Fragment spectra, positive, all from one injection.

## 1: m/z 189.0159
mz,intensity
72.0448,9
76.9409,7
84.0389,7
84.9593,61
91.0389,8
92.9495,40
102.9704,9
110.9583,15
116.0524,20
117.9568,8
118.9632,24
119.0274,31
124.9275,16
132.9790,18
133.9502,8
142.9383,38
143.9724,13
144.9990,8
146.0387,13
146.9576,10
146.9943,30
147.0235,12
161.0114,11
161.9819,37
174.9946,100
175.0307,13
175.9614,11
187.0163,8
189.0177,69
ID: By mass alone: 91.0389 C3H7O3+, 72.0448 C3H6NO+.

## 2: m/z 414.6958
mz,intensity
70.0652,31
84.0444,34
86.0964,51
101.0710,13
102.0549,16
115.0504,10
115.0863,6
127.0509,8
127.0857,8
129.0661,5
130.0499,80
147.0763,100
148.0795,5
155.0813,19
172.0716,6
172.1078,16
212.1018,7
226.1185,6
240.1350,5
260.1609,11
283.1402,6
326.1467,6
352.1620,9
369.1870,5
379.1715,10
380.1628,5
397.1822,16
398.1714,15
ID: By mass alone: 172.1078 C7H14N3O2+, 172.0716 C6H10N3O3+, 155.0813 C7H11N2O2+, 147.0763 C5H11N2O3+, 130.0499 C5H8NO3+, 129.0661 C5H9N2O2+, 115.0863 C5H11N2O+, 115.0504 C4H7N2O2+, 102.0549 C4H8NO2+, 101.0710 C4H9N2O+, 86.0964 C5H12N+, 84.0444 C4H6NO+, 70.0652 C4H8N+. Often a marker: 86.0964 (leucine or isoleucine immonium), 84.0444 (glutamate or glutamine fragment), 70.0652 (proline immonium); isomers are possible.

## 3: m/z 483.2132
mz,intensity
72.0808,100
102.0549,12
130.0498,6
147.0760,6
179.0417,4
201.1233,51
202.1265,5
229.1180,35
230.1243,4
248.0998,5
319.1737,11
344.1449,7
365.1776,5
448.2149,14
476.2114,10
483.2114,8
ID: By mass alone: 147.0760 C5H11N2O3+, 130.0498 C5H8NO3+, 102.0549 C4H8NO2+, 72.0808 C4H10N+.

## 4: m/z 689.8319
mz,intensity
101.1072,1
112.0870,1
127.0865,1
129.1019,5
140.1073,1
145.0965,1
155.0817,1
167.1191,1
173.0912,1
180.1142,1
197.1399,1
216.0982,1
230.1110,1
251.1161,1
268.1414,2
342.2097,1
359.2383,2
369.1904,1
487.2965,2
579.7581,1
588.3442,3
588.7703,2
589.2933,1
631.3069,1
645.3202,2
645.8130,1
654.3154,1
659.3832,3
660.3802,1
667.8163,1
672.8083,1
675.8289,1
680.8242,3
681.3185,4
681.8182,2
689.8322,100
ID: By mass alone: 155.0817 C7H11N2O2+, 145.0965 C6H13N2O2+, 140.1073 C8H14NO+, 129.1019 C6H13N2O+, 127.0865 C6H11N2O+, 112.0870 C5H10N3+, 101.1072 C5H13N2+.

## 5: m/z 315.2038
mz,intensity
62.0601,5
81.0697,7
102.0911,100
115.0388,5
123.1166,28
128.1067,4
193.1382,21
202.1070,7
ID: By mass alone: 123.1166 C9H15+, 102.0911 C5H12NO+, 81.0697 C6H9+.

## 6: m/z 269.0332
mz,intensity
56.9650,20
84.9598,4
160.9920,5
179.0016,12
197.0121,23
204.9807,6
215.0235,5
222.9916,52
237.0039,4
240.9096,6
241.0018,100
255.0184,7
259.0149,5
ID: Reads as metal adduct ion.

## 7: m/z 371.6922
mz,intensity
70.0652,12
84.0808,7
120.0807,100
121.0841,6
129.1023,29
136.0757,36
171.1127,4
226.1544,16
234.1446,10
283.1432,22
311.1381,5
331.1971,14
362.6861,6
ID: By mass alone: 136.0757 C8H10NO+, 129.1023 C6H13N2O+, 120.0807 C8H10N+, 84.0808 C5H10N+, 70.0652 C4H8N+. Often a marker: 136.0757 (tyrosine immonium), 120.0807 (phenylalanine immonium); isomers are possible.

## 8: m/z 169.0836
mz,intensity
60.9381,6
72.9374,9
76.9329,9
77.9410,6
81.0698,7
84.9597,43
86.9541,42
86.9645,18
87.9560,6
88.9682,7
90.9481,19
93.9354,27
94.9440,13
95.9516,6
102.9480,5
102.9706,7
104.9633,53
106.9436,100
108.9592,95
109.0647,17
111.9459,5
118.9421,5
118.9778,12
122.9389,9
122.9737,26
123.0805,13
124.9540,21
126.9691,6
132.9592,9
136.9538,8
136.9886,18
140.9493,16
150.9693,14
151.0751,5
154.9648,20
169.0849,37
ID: Reads as inorganic or metal-containing ion.

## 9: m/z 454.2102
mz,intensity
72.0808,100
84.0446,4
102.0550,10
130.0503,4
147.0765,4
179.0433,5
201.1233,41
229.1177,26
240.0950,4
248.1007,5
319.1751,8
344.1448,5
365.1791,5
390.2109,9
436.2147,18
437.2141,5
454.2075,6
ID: By mass alone: 102.0550 C4H8NO2+, 72.0808 C4H10N+.

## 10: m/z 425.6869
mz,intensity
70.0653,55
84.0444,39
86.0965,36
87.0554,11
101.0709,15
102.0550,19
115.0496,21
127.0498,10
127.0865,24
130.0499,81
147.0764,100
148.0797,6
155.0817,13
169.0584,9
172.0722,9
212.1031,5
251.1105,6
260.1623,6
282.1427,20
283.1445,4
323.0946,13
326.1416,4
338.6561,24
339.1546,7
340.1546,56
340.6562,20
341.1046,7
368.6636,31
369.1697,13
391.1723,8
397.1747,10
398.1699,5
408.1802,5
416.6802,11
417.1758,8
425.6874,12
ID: By mass alone: 155.0817 C7H11N2O2+, 147.0764 C5H11N2O3+, 130.0499 C5H8NO3+, 127.0865 C6H11N2O+, 127.0498 C5H7N2O2+, 115.0496 C4H7N2O2+, 102.0550 C4H8NO2+, 101.0709 C4H9N2O+, 87.0554 C3H7N2O+, 86.0965 C5H12N+, 84.0444 C4H6NO+, 70.0653 C4H8N+. Often a marker: 86.0965 (leucine or isoleucine immonium), 84.0444 (glutamate or glutamine fragment), 70.0653 (proline immonium); isomers are possible.

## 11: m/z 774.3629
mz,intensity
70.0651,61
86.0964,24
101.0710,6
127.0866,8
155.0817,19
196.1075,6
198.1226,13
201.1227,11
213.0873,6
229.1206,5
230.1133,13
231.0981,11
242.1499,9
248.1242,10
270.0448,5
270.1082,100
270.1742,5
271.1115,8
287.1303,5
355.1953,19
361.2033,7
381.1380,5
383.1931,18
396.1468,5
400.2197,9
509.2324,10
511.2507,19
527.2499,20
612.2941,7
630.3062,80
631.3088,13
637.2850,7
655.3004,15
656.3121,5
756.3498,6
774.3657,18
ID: By mass alone: 155.0817 C7H11N2O2+, 127.0866 C6H11N2O+, 101.0710 C4H9N2O+, 86.0964 C5H12N+, 70.0651 C4H8N+. Often a marker: 86.0964 (leucine or isoleucine immonium), 70.0651 (proline immonium); isomers are possible.

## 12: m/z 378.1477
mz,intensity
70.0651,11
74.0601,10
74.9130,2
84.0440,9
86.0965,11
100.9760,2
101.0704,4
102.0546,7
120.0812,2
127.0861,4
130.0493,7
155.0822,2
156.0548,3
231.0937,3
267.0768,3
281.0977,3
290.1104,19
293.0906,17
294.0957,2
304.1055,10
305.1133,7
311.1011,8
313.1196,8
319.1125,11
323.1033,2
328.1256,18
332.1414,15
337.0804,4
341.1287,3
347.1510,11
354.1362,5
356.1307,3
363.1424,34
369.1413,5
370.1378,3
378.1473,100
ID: Mass differences fit CH2O2 to 332.1414. By mass alone: 130.0493 C5H8NO3+, 127.0861 C6H11N2O+, 102.0546 C4H8NO2+, 101.0704 C4H9N2O+, 86.0965 C5H12N+, 84.0440 C4H6NO+, 74.0601 C3H8NO+, 70.0651 C4H8N+. Often a marker: 86.0965 (leucine or isoleucine immonium), 84.0440 (glutamate or glutamine fragment), 70.0651 (proline immonium); isomers are possible.

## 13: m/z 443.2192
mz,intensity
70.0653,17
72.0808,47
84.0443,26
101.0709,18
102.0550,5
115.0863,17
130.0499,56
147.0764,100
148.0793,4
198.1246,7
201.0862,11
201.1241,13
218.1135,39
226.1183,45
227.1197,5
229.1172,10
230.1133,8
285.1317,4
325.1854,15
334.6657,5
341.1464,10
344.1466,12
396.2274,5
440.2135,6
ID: By mass alone: 147.0764 C5H11N2O3+, 130.0499 C5H8NO3+, 115.0863 C5H11N2O+, 102.0550 C4H8NO2+, 101.0709 C4H9N2O+, 84.0443 C4H6NO+, 72.0808 C4H10N+, 70.0653 C4H8N+. Often a marker: 84.0443 (glutamate or glutamine fragment), 70.0653 (proline immonium); isomers are possible.

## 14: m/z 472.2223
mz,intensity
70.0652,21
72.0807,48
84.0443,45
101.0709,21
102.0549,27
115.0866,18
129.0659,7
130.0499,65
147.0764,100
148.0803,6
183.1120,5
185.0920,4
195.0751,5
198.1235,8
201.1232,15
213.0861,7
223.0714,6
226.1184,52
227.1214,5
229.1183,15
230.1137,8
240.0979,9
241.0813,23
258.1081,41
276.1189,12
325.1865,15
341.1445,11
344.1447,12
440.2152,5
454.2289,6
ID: By mass alone: 147.0764 C5H11N2O3+, 130.0499 C5H8NO3+, 129.0659 C5H9N2O2+, 115.0866 C5H11N2O+, 102.0549 C4H8NO2+, 101.0709 C4H9N2O+, 84.0443 C4H6NO+, 72.0807 C4H10N+, 70.0652 C4H8N+. Often a marker: 84.0443 (glutamate or glutamine fragment), 70.0652 (proline immonium); isomers are possible. Ranked ion formulas (unconfirmed): C20H34N5O6S+ (97% of fragment height).

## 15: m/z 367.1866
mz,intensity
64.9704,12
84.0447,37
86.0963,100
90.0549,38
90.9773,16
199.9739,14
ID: By mass alone: 90.0549 C3H8NO2+, 86.0963 C5H12N+, 84.0447 C4H6NO+. Often a marker: 86.0963 (leucine or isoleucine immonium), 84.0447 (glutamate or glutamine fragment); isomers are possible. Ranked ion formulas (unconfirmed): C18H27N2O6+ (66% of fragment height).

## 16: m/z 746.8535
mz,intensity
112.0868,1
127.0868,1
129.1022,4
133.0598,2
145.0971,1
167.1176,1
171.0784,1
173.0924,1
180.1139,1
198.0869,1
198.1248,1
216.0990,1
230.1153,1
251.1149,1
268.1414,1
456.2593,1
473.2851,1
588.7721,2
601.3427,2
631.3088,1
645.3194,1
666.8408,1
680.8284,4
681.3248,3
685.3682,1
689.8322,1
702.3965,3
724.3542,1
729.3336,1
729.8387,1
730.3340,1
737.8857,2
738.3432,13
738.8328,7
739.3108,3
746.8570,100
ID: By mass alone: 173.0924 C7H13N2O3+, 167.1176 C9H15N2O+, 145.0971 C6H13N2O2+, 129.1022 C6H13N2O+, 127.0868 C6H11N2O+, 112.0868 C5H10N3+.
